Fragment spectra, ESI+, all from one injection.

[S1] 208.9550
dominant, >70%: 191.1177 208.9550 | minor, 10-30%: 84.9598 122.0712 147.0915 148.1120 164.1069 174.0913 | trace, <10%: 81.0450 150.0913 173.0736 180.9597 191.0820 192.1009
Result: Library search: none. Formula: undetermined. Retention time: 0.6 min.

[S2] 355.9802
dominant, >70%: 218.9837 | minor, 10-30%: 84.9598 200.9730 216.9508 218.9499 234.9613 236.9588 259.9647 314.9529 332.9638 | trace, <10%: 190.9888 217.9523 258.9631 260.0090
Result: Likely inorganic or metal-containing ion. Retention time: 0.6 min.

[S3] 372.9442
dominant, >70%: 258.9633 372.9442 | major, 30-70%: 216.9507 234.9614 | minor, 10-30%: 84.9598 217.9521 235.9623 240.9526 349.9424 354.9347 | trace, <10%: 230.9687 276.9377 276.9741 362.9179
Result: Likely inorganic or metal-containing ion. Retention time: 0.6 min.

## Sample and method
Source given for the study: environmental samples
MS platform: Q Exactive
Material: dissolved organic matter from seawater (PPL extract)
Extract: solid phase extraction (PPL), methanol
Method: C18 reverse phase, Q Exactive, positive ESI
Project: Lab ETNP 2017 and 2018
